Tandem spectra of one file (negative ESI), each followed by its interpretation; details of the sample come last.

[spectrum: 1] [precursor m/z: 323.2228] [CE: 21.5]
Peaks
- 305.2122=1000 "C19H29O3-"
- 323.2232=465 "C19H31O4- (precursor)"
- 305.1808=29
- 267.8357=28
Interpretation: Likely formula C19H32O4 ([M-H]-, ion C19H31O4-). Eluted at 10.2 min.

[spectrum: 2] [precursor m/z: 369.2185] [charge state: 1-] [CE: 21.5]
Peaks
- 295.1812=1000 "C19H23N2O-"
- 233.1650=562 "C14H21N2O-"
- 225.1729=158
- 119.9355=147
- 205.8145=132
Interpretation: Tentative composition C22H29N2O3-. Eluted at 10.2 min.

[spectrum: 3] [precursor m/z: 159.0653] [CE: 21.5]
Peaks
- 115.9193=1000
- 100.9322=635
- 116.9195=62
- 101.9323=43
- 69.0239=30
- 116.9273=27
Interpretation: Reads as inorganic or metal-containing ion. The spectrum may be mixed. Eluted at 10.3 min.

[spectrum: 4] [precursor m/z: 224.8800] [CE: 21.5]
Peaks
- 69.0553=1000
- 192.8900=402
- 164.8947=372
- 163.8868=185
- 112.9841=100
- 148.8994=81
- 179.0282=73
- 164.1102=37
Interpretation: Reads as inorganic or metal-containing ion. A better scan would help confirm this. Eluted at 10.1 min.

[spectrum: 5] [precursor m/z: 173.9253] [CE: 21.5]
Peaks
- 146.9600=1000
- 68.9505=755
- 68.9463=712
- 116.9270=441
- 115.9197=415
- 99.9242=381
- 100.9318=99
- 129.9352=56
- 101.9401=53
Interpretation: Reads as inorganic or metal-containing ion. Eluted at 10.2 min.

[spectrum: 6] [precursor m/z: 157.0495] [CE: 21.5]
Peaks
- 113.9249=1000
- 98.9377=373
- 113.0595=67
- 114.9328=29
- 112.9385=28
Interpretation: Reads as inorganic or metal-containing ion. The spectrum may be mixed. Eluted at 10.3 min.

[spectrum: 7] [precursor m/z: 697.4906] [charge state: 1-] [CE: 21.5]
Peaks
- 697.4893=1000 "C39H69O10- (precursor)"
- 163.0324=296
- 527.3956=179 "C30H55O7-"
- 431.2295=103 "C21H35O9-"
- 187.0967=88 "C9H15O4-"
- 283.2652=48 "C18H35O2-"
- 125.0956=42
- 243.1240=41 "C12H19O5-"
- 261.1348=32 "C12H21O6-"
- 229.0441=19
- 56.9044=18
Interpretation: Composition C39H69O10-; not identified further. Class: Glycerolipids. A better scan would help confirm this. Eluted at 10.1 min.

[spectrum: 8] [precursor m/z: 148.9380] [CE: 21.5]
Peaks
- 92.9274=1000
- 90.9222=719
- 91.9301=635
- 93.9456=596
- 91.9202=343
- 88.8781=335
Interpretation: Reads as inorganic or metal-containing ion. The spectrum may be mixed. Eluted at 10.2 min.

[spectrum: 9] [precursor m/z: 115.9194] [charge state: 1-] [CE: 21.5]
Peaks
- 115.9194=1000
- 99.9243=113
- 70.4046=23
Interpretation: Reads as inorganic or metal-containing ion. A better scan would help confirm this. Eluted at 10.2 min.

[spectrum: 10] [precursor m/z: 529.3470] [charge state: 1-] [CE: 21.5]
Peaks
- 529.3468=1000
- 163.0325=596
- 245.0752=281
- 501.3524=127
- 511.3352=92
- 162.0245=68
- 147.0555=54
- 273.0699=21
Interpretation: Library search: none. No formula scored well. Neutral losses: H2O to 511.3352, CO to 501.3524. Eluted at 10.3 min.

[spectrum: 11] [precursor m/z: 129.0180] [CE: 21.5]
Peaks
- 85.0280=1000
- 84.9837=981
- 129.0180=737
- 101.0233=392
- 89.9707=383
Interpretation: Reads as inorganic or metal-containing ion. A better scan would help confirm this. The spectrum may be mixed. Eluted at 10.3 min.

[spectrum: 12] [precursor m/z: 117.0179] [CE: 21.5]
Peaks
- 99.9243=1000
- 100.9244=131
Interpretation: Reads as inorganic or metal-containing ion. A better scan would help confirm this. The spectrum may be mixed. Eluted at 10.1 min.

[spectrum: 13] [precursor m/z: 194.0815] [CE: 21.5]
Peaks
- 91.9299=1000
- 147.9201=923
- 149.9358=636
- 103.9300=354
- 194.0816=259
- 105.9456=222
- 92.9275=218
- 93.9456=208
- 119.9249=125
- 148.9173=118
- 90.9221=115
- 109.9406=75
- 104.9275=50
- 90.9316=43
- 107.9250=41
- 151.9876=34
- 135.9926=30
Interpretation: Reads as inorganic or metal-containing ion. The spectrum may be mixed. Eluted at 10.2 min.

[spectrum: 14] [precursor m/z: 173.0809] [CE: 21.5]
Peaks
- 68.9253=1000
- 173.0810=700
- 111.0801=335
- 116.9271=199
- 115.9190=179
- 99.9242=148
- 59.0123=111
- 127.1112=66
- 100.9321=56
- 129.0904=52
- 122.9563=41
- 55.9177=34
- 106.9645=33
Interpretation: Reads as inorganic or metal-containing ion. A better scan would help confirm this. Eluted at 10.2 min.

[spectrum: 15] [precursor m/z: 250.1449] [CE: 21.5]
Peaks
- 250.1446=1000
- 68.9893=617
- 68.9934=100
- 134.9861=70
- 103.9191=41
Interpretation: Reads as inorganic or metal-containing ion. A better scan would help confirm this. Eluted at 10.2 min.

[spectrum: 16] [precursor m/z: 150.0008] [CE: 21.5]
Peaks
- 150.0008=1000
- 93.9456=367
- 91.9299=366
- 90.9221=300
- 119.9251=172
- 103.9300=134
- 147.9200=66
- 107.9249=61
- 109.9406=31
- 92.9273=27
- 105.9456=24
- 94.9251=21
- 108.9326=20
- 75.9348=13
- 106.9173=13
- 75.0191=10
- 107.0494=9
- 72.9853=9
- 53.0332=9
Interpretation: Reads as inorganic or metal-containing ion. The spectrum may be mixed. Eluted at 10.1 min.

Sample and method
Sample origin: Solanum lycopersicum
MS platform: Thermo Q Exactive Plus Orbitrap
This injection: treatment: control (no waterlogging); extract: isopropanol/chloroform/methanol lipid extraction; strain: Moneymaker; method: C30 reversed phase, negative mode; material: roots; chromatography: Reversed phase; Thermo Accucore C30 (150 x 2.1mm,2.6um)
Title: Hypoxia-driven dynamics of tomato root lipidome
